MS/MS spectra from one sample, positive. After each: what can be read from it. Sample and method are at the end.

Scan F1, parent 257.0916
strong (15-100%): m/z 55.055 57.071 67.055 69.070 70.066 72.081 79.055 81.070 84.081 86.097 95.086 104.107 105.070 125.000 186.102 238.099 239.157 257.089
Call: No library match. Formula: undetermined. Fragments with one fitting formula: 105.070 C8H9+, 104.107 C5H14NO+, 95.086 C7H11+, 86.097 C5H12N+, 84.081 C5H10N+, 81.070 C6H9+, 79.055 C6H7+, 72.081 C4H10N+, 70.066 C4H8N+, 69.070 C5H9+, 67.055 C5H7+, 57.071 C4H9+, 55.055 C4H7+. tR 141 s.

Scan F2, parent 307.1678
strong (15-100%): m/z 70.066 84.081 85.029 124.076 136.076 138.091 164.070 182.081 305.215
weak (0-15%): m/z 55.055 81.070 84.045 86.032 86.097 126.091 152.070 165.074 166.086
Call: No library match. Ranked ion formulas (unconfirmed): C13H27N2O4S+ (score 0.68, explains 86%). Top candidate: [M+H]+ of C13H26N2O4S. If C13H27N2O4S+: main product ions: 166.086 C9H12NO2+, 164.070 C9H10NO2+, 152.070 C8H10NO2+, 138.091 C8H12NO+, 136.076 C8H10NO+, 126.091 C7H12NO+, 124.076 C7H10NO+, 86.097 C5H12N+, 85.029 C4H5O2+, 84.081 C5H10N+, 84.045 C4H6NO+, 81.070 C6H9+, 70.066 C4H8N+, 55.055 C4H7+. tR 142 s.

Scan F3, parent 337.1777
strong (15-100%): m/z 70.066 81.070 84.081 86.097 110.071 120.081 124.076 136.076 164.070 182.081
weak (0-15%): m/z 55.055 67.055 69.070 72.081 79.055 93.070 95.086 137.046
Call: Ion C17H25N2O5+, likely [M+H]+ of C17H24N2O5; structure open. Estimated probability 0.85. tR 143 s.
Assigned peaks: 55.055 = C4H7+; 67.055 = C5H7+; 69.070 = C5H9+; 70.066 = C4H8N+; 72.081 = C4H10N+; 79.055 = C6H7+; 81.070 = C6H9+; 84.081 = C5H10N+; 86.097 = C5H12N+; 93.070 = C7H9+; 95.086 = C7H11+; 120.081 = C8H10N+; 124.076 = C7H10NO+; 136.076 = C8H10NO+; 137.046 = C4H9O5+; 164.070 = C9H10NO2+; 182.081 = C9H12NO3+

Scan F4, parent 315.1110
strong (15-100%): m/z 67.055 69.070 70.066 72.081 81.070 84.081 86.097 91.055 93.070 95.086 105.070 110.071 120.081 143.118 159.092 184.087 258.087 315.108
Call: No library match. Formula: undetermined. Fragments with one fitting formula: 159.092 C10H11N2+, 120.081 C8H10N+, 110.071 C5H8N3+, 105.070 C8H9+, 95.086 C7H11+, 93.070 C7H9+, 91.055 C7H7+, 86.097 C5H12N+, 84.081 C5H10N+, 81.070 C6H9+, 72.081 C4H10N+, 70.066 C4H8N+, 69.070 C5H9+, 67.055 C5H7+. tR 144 s.

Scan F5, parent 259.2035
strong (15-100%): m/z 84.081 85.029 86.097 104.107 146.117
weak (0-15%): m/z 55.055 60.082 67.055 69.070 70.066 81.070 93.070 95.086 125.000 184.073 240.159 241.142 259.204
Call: Ion C13H27N2O3+, likely [M+H]+ of C13H26N2O3; structure open. Estimated probability 0.74. tR 144 s.
Assigned peaks: 55.055 = C4H7+; 60.082 = C3H10N+; 67.055 = C5H7+; 69.070 = C5H9+; 70.066 = C4H8N+; 81.070 = C6H9+; 84.081 = C5H10N+; 85.029 = C4H5O2+; 86.097 = C5H12N+; 93.070 = C7H9+; 95.086 = C7H11+; 104.107 = C5H14NO+; 146.117 = C7H16NO2+; 259.204 = C13H27N2O3+ precursor

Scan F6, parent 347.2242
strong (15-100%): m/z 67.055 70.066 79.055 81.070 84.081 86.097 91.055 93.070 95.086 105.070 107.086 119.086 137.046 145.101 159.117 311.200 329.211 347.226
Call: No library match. Formula: undetermined. Fragments with one fitting formula: 159.117 C12H15+, 145.101 C11H13+, 119.086 C9H11+, 107.086 C8H11+, 105.070 C8H9+, 95.086 C7H11+, 93.070 C7H9+, 91.055 C7H7+, 86.097 C5H12N+, 84.081 C5H10N+, 81.070 C6H9+, 79.055 C6H7+, 70.066 C4H8N+, 67.055 C5H7+. tR 144 s.

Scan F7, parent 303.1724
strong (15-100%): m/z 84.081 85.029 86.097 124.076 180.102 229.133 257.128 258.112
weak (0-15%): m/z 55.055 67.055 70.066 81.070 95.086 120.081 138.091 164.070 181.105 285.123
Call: Best ion formula, uncertain: C17H23N2O3+. May be an in-source fragment. Estimated probability 0.61. tR 145 s.
Assigned peaks: 55.055 = C4H7+; 67.055 = C5H7+; 70.066 = C4H8N+; 81.070 = C6H9+; 84.081 = C5H10N+; 85.029 = C4H5O2+; 86.097 = C5H12N+; 95.086 = C7H11+; 120.081 = C8H10N+; 124.076 = C7H10NO+; 138.091 = C8H12NO+; 164.070 = C9H10NO2+; 180.102 = C10H14NO2+; 229.133 = C14H17N2O+; 257.128 = C15H17N2O2+; 258.112 = C15H16NO3+

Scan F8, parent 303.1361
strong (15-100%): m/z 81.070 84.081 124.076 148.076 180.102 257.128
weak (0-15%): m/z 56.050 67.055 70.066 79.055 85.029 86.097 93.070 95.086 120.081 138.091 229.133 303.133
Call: Best ion formula, uncertain: C13H23N2O4S+. Estimated probability 0.72. tR 146 s.
Assigned peaks: 56.050 = C3H6N+; 67.055 = C5H7+; 70.066 = C4H8N+; 79.055 = C6H7+; 81.070 = C6H9+; 84.081 = C5H10N+; 85.029 = C4H5O2+; 86.097 = C5H12N+; 93.070 = C7H9+; 95.086 = C7H11+; 120.081 = C8H10N+; 124.076 = C7H10NO+; 138.091 = C8H12NO+; 148.076 = C9H10NO+; 180.102 = C10H14NO2+

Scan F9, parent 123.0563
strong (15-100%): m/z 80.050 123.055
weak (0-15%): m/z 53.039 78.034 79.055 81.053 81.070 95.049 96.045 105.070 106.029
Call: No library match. Formula: undetermined. Neutral losses: HCN to 96.045, HNCO to 80.050, CH3NO to 78.034. Fragments with one fitting formula: 96.045 C5H6NO+, 80.050 C5H6N+, 78.034 C5H4N+. tR 146 s.

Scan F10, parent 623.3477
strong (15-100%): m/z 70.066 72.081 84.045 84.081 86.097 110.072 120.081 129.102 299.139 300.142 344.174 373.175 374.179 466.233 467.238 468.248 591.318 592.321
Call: Ion C34H47N4O7+, likely [M+H]+ of C34H46N4O7; structure open. Likely class: Tetrapyrroles and derivatives. Estimated probability 0.80. tR 147 s.
Assigned peaks: 70.066 = C4H8N+; 72.081 = C4H10N+; 84.045 = C4H6NO+; 84.081 = C5H10N+; 86.097 = C5H12N+; 110.072 = C5H8N3+; 120.081 = C8H10N+; 129.102 = C6H13N2O+; 299.139 = C17H19N2O3+; 344.174 = C19H24N2O4+•; 373.175 = C20H25N2O5+; 374.179 = C15H26N4O7+•; 466.233 = C26H32N3O5+; 591.318 = C33H43N4O6+

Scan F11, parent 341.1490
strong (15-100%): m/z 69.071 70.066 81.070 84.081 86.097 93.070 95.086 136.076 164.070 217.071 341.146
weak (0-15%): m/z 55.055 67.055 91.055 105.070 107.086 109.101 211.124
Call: Ion C17H22N2NaO4+, likely [M+Na]+ of C17H22N2O4; structure open. Another ion of the same compound would help confirm this. Estimated probability 0.73. tR 148 s.
Assigned peaks: 55.055 = C4H7+; 67.055 = C5H7+; 69.071 = C5H9+; 70.066 = C4H8N+; 81.070 = C6H9+; 84.081 = C5H10N+; 86.097 = C5H12N+; 91.055 = C7H7+; 93.070 = C7H9+; 95.086 = C7H11+; 105.070 = C8H9+; 107.086 = C8H11+; 109.101 = C8H13+; 136.076 = C8H10NO+; 164.070 = C9H10NO2+; 211.124 = C14H15N2+; 217.071 = C10H12NNaO3+•; 341.146 = C17H22N2NaO4+ precursor

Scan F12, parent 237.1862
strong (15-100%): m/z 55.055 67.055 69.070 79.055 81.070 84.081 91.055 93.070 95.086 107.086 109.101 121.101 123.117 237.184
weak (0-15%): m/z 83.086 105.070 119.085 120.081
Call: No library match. Formula: undetermined. Fragments with one fitting formula: 123.117 C9H15+, 121.101 C9H13+, 119.085 C9H11+, 109.101 C8H13+, 107.086 C8H11+, 105.070 C8H9+, 95.086 C7H11+, 93.070 C7H9+, 91.055 C7H7+, 83.086 C6H11+, 81.070 C6H9+, 79.055 C6H7+, 69.070 C5H9+, 67.055 C5H7+, 55.055 C4H7+. tR 148 s.

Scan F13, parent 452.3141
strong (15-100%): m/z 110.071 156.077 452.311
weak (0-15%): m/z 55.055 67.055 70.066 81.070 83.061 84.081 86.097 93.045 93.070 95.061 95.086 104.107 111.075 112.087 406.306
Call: Ion C24H42N3O5+, likely [M+H]+ of C24H41N3O5; structure open. This scan alone may not settle the call. Estimated probability 0.77. tR 150 s.
Chance of each structure for C24H41N3O5 [M+H]+: O=C(O)CCCCCCCCCCCCCCCCC(=O)NC(Cc1cnc[nH]1)C(=O)O (in silico) 0.07; O=C(CCCCCCCC1OC1CCCCCCCCO)NC(Cc1cnc[nH]1)C(=O)O (in silico) 0.04; not listed 0.89
Assigned peaks: 55.055 = C4H7+; 67.055 = C5H7+; 70.066 = C4H8N+; 81.070 = C6H9+; 83.061 = C4H7N2+; 84.081 = C5H10N+; 86.097 = C5H12N+; 93.045 = C5H5N2+; 93.070 = C7H9+; 95.061 = C5H7N2+; 95.086 = C7H11+; 104.107 = C5H14NO+; 110.071 = C5H8N3+; 112.087 = C5H10N3+; 156.077 = C6H10N3O2+; 406.306 = C23H40N3O3+; 452.311 = C24H42N3O5+ precursor

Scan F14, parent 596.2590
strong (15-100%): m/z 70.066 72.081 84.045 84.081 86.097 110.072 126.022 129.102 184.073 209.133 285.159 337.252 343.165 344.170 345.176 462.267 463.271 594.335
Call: [M+H]+ of C26H45NO10S2; a weak lead is 3-Sulfocholyltaurine, CC(CCC(=O)NCCS(=O)(=O)O)C1CCC2C3C(O)CC4CC(OS(=O)(=O)O)CCC4(C)C3CC(O)C12C or something close to it. Likely class: Steroids and steroid derivatives. Estimated probability 0.51. tR 151 s.
Assigned peaks: 70.066 = C4H8N+; 72.081 = C4H10N+; 84.045 = C4H6NO+; 84.081 = C5H10N+; 86.097 = C5H12N+; 126.022 = C2H8NO3S+; 184.073 = C9H12O4+•; 209.133 = C16H17+; 337.252 = C24H33O+; 345.176 = C13H29O10+

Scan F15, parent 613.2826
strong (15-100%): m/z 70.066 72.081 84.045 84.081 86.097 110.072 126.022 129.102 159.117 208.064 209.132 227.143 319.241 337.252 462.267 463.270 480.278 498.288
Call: [M+NH4]+ of C26H45NO10S2; a weak lead is 3-Sulfocholyltaurine, CC(CCC(=O)NCCS(=O)(=O)O)C1CCC2C3C(O)CC4CC(OS(=O)(=O)O)CCC4(C)C3CC(O)C12C or something close to it. Likely class: Steroids and steroid derivatives. Estimated probability 0.52. tR 151 s.
Chance of each structure for C26H45NO10S2 [M+NH4]+: 3-Sulfocholyltaurine, CC(CCC(=O)NCCS(=O)(=O)O)C1CCC2C3C(O)CC4CC(OS(=O)(=O)O)CCC4(C)C3CC(O)C12C 0.16; CC(CCC(=O)NCCS(=O)(=O)O)C1CCC2C3C(OS(=O)(=O)O)CC4CC(O)CCC4(C)C3CC(O)C12C 0.08; CC(CCC(=O)NCCS(=O)(=O)O)C1CCC2C3C(OS(=O)(=O)O)C(O)C4CC(O)CCC4(C)C3CCC12C 0.05; not listed 0.71
Assigned peaks: 70.066 = C4H8N+; 72.081 = C4H10N+; 84.045 = C4H6NO+; 84.081 = C5H10N+; 86.097 = C5H12N+; 126.022 = C2H8NO3S+; 129.102 = C6H13N2O+; 159.117 = C12H15+; 208.064 = C7H14NO4S+; 227.143 = C16H19O+

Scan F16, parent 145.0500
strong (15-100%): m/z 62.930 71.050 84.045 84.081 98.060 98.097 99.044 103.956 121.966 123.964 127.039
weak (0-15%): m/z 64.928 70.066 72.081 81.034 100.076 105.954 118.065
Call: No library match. Formula: undetermined. Neutral losses: H2O to 127.039, CH2O2 to 99.044, C2H2O3 to 71.050. Fragments with one fitting formula: 99.044 C5H7O2+, 84.045 C4H6NO+, 81.034 C5H5O+, 71.050 C4H7O+. tR 153 s.

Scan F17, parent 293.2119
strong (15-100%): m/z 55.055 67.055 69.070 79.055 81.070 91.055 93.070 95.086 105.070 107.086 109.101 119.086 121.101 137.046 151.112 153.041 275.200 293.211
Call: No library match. Formula: undetermined. Fragments with one fitting formula: 121.101 C9H13+, 119.086 C9H11+, 109.101 C8H13+, 107.086 C8H11+, 105.070 C8H9+, 95.086 C7H11+, 93.070 C7H9+, 91.055 C7H7+, 81.070 C6H9+, 79.055 C6H7+, 69.070 C5H9+, 67.055 C5H7+, 55.055 C4H7+. tR 155 s.

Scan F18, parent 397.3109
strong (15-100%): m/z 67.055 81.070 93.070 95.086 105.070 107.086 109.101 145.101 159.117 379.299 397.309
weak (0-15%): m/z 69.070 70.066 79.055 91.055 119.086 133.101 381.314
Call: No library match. Formula: undetermined. Fragments with one fitting formula: 159.117 C12H15+, 145.101 C11H13+, 133.101 C10H13+, 119.086 C9H11+, 109.101 C8H13+, 107.086 C8H11+, 105.070 C8H9+, 95.086 C7H11+, 93.070 C7H9+, 91.055 C7H7+, 81.070 C6H9+, 79.055 C6H7+, 70.066 C4H8N+, 69.070 C5H9+, 67.055 C5H7+. tR 155 s.

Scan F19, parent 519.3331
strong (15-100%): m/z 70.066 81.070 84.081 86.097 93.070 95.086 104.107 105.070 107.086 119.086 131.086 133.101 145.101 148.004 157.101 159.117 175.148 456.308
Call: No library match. Ranked ion formulas (unconfirmed): C31H43N4O3+ (score 0.33, explains 95%). Fragments with one fitting formula: 159.117 C12H15+, 157.101 C12H13+, 145.101 C11H13+, 133.101 C10H13+, 131.086 C10H11+, 119.086 C9H11+, 107.086 C8H11+, 105.070 C8H9+, 104.107 C5H14NO+, 95.086 C7H11+, 93.070 C7H9+, 86.097 C5H12N+, 84.081 C5H10N+, 81.070 C6H9+, 70.066 C4H8N+. tR 156 s.

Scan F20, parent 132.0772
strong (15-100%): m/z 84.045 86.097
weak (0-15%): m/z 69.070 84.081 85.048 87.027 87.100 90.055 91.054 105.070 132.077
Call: The ion is C4H10N3O2+. Some main peaks are unassigned, so the spectrum may be mixed. tR 158 s.

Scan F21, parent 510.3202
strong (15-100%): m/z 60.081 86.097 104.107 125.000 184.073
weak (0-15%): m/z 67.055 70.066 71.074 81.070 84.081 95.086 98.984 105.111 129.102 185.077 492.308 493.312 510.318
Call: Tentatively the lipid LPC 16:1;O (C24H48NO8P, [M+H]+). Estimated probability 0.96. tR 159 s.
Assigned peaks: 60.081 = C3H10N+; 67.055 = C5H7+; 70.066 = C4H8N+; 81.070 = C6H9+; 84.081 = C5H10N+; 86.097 = C5H12N+; 95.086 = C7H11+; 104.107 = C5H14NO+; 125.000 = C2H6O4P+; 184.073 = C5H15NO4P+; 492.308 = C24H47NO7P+; 510.318 = C24H49NO8P+ precursor

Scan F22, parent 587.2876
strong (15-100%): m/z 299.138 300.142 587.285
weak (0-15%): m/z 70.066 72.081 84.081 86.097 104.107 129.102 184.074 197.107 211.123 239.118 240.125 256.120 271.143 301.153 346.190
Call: Best ion formula, uncertain: C33H39N4O6+. Estimated probability 0.80. tR 160 s.
Chance of each structure for C33H38N4O6 [M+H]+: C=Cc1c(CC2=NC(=O)C(CCC(=O)O)=C2C)[nH]c(Cc2[nH]c(CC3=NC(=O)C(CCC(=O)O)=C3C)c(C)c2CC)c1C 0.15; C=CC1=C(C)C(=Cc2[nH]c(Cc3[nH]c(CC4NC(=O)C(C)=C4C=C)c(C)c3CCOC=O)c(CCC(=O)O)c2C)NC1=O 0.07; C=CC1=C(C)C(=Cc2[nH]c(Cc3[nH]c(C=C4NC(=O)C(C=C)=C4C)c(C)c3CCC(O)O)c(CCC(=O)O)c2C)NC1=O 0.06; C=CC1=C(C)C(=O)NC1=Cc1[nH]c(Cc2[nH]c(CC3=NC(=O)C(CC)=C3C)c(C)c2CCC(=O)O)c(CCC(=O)O)c1C 0.05; not listed 0.67
Assigned peaks: 70.066 = C4H8N+; 84.081 = C5H10N+; 86.097 = C5H12N+; 104.107 = C5H14NO+; 129.102 = C6H13N2O+; 197.107 = C13H13N2+; 211.123 = C14H15N2+; 239.118 = C15H15N2O+; 256.120 = C15H16N2O2+•; 271.143 = C16H19N2O2+; 299.138 = C17H19N2O3+; 587.285 = C33H39N4O6+ precursor

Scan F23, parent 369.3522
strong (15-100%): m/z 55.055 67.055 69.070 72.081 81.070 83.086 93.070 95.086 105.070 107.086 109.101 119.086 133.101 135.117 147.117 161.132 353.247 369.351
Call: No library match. Formula: undetermined. Fragments with one fitting formula: 161.132 C12H17+, 147.117 C11H15+, 135.117 C10H15+, 133.101 C10H13+, 119.086 C9H11+, 109.101 C8H13+, 107.086 C8H11+, 105.070 C8H9+, 95.086 C7H11+, 93.070 C7H9+, 83.086 C6H11+, 81.070 C6H9+, 72.081 C4H10N+, 69.070 C5H9+, 67.055 C5H7+, 55.055 C4H7+. tR 161 s.

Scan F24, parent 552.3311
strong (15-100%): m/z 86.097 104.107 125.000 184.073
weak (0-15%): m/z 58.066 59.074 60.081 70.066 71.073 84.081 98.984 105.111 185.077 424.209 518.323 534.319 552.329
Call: Tentatively the lipid LPC 18:2;O2 (C26H50NO9P, [M+H]+). Estimated probability 0.89. tR 163 s.
Assigned peaks: 58.066 = C3H8N+; 60.081 = C3H10N+; 86.097 = C5H12N+; 104.107 = C5H14NO+; 125.000 = C2H6O4P+; 184.073 = C5H15NO4P+; 552.329 = C26H51NO9P+ precursor

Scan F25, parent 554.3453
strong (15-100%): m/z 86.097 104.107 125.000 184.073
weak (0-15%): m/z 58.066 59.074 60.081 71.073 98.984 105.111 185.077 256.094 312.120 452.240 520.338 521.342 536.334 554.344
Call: Tentatively the lipid PC 18:0;O (C26H52NO9P, [M+H]+). Estimated probability 0.91. tR 165 s.
Assigned peaks: 58.066 = C3H8N+; 60.081 = C3H10N+; 86.097 = C5H12N+; 104.107 = C5H14NO+; 125.000 = C2H6O4P+; 184.073 = C5H15NO4P+; 554.344 = C26H53NO9P+ precursor

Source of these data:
Sample origin: Mus musculus
Acquired on: Q Exactive Plus
Preparation in this study: Tissue homogenized in water, extracted with 50% methanol then 3:1 dichloromethane-methanol; C8 reverse-phase LC, Q Exactive Plus, positive mode data-dependent MS2.
Treatment: carnitine
Material: large intestine tissue
Health: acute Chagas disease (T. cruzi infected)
Intestine segment position: C
Time: 10 days of treatment
Title: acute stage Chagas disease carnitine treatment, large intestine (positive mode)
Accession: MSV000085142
